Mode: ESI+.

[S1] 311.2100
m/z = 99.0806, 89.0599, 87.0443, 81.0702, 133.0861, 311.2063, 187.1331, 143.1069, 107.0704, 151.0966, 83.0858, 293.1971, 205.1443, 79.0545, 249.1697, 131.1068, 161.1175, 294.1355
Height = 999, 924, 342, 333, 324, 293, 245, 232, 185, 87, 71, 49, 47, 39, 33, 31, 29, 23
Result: Low-mass fragments fit 133.0861 C6H13O3+, 107.0704 C4H11O3+, 99.0806 C6H11O+, 89.0599 C4H9O2+, 87.0443 C4H7O2+, 83.0858 C6H11+, 81.0702 C6H9+. Possible markers: 133.0861 (polyethylene glycol unit), 89.0599 (polyethylene glycol unit). Retention 246 s.

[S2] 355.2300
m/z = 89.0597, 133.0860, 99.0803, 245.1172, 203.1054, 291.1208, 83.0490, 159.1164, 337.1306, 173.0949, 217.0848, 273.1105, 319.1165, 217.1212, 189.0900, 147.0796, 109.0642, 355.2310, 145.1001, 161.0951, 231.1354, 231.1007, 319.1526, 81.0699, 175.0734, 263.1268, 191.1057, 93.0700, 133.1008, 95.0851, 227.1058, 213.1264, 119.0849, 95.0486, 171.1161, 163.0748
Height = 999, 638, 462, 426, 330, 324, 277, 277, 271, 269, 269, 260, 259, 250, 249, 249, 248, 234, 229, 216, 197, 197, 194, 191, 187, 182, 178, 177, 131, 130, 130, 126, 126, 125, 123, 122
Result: Low-mass fragments fit 133.1008 C10H13+, 133.0860 C6H13O3+, 99.0803 C6H11O+, 95.0851 C7H11+, 93.0700 C7H9+, 89.0597 C4H9O2+, 83.0490 C5H7O+, 81.0699 C6H9+. Possible markers: 133.0860 (polyethylene glycol unit), 89.0597 (polyethylene glycol unit). Retention 250 s.

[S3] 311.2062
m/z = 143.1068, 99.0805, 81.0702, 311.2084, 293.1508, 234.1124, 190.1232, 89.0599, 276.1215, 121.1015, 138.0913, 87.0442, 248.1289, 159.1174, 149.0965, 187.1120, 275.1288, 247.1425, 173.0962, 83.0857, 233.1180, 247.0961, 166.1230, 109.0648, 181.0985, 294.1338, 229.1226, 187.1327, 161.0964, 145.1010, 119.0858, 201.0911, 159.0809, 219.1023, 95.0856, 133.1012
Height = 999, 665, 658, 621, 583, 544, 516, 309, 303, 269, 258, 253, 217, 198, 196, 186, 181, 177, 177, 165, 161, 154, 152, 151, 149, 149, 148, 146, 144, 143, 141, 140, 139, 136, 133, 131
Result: C14H31O7+; most likely C14H30O7 as [M+H]+. No structure assigned. Retention 252 s.

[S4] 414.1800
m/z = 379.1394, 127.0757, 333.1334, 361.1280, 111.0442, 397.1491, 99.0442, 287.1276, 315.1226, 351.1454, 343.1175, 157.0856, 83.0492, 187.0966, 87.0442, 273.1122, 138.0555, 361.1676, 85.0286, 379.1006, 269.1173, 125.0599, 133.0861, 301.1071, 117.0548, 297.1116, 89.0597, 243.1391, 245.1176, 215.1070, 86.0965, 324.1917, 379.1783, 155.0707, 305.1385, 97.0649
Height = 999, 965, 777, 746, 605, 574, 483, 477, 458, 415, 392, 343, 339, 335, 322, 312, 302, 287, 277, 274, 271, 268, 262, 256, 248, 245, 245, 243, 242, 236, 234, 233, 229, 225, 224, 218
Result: Reads as metal adduct ion. This scan alone may not settle the call. Retention 252 s.

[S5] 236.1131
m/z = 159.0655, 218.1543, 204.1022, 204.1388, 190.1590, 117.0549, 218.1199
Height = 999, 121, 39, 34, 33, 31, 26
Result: Likely triacetin, CC(=O)OCC(COC(C)=O)OC(C)=O (C9H14O6, [M+NH4]+). Retention 253 s.
Structure candidates for C9H14O6 [M+NH4]+, most likely first: 0.80 triacetin, CC(=O)OCC(COC(C)=O)OC(C)=O | 0.04 1,1-diacetyloxypropan-2-yl acetate, CC(=O)OC(C)C(OC(C)=O)OC(C)=O | 0.16 none of these
Assigned peaks: 159.0655 C7H11O4+ (loss of C2H7NO2)

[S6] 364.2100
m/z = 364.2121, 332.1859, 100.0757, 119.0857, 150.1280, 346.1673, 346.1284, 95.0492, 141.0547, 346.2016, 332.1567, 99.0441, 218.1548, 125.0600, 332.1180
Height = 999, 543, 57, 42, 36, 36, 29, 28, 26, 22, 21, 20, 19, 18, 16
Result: Ion formula probably C20H30NO5+. Retention 253 s.
Assigned peaks: 364.2121 C20H30NO5+ precursor | 346.2016 C20H28NO4+ (loss of H2O) | 332.1859 C19H26NO4+ (loss of CH4O) | 150.1280 C10H16N+ | 141.0547 C7H9O3+ | 119.0857 C9H11+ | 100.0757 C5H10NO+ | 95.0492 C6H7O+

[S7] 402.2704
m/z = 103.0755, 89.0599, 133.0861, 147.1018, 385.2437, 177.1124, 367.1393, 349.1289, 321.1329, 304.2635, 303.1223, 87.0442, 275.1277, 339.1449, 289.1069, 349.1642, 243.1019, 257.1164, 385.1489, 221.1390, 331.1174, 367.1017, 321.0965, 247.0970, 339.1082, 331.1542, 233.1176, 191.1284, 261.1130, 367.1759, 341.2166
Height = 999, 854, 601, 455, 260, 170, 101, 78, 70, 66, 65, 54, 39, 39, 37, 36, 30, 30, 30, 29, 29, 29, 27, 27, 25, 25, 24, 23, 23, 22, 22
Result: [M+NH4]+ of C17H36O9; a weak lead is COCCOCCOCCOCCOCCOCCOCCOCCO or something close to it. Retention 254 s.
Structure candidates for C17H36O9 [M+NH4]+, most likely first: 0.35 COCCOCCOCCOCCOCCOCCOCCOCCO | 0.65 none of these
Assigned peaks: 385.2437 C17H37O9+ (loss of NH3) | 177.1124 C8H17O4+ | 147.1018 C7H15O3+ | 133.0861 C6H13O3+ | 103.0755 C5H11O2+ | 89.0599 C4H9O2+ | 87.0442 C4H7O2+

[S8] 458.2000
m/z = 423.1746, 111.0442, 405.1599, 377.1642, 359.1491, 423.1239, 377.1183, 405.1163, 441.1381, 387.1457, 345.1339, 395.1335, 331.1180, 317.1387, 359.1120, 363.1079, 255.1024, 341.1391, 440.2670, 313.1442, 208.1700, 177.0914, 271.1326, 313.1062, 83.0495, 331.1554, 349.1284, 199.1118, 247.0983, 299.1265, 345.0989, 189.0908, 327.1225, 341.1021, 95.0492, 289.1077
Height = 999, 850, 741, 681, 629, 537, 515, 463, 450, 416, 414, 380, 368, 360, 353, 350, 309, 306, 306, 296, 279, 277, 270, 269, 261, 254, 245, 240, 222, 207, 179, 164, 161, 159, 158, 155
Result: Composition C21H32NO10+; not identified further. Retention 256 s.
Assigned peaks: 395.1335 C19H23O9+ (loss of C2H9NO) | 387.1457 C21H23O7+ (loss of H9NO3) | 363.1079 C18H19O8+ (loss of C3H13NO2) | 359.1491 C20H23O6+ (loss of CH9NO4) | 359.1120 C19H19O7+ (loss of C2H13NO3) | 349.1284 C18H21O7+ | 345.1339 C19H21O6+ | 341.1391 C20H21O5+ | 341.1021 C19H17O6+ | 331.1554 C19H23O5+ | 331.1180 C18H19O6+ | 327.1225 C19H19O5+ | 317.1387 C18H21O5+ | 313.1442 C19H21O4+ | 313.1062 C18H17O5+ | 208.1700 C13H22NO+ | 199.1118 C14H15O+ | 189.0908 C12H13O2+ | 177.0914 C11H13O2+ | 111.0442 C6H7O2+ | 95.0492 C6H7O+ | 83.0495 C5H7O+

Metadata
Source given for the study: environmental samples
MS platform: Q Exactive
Material: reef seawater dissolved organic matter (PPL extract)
Setting: coral reef, Moorea
Extract: solid-phase extraction (PPL)
Project: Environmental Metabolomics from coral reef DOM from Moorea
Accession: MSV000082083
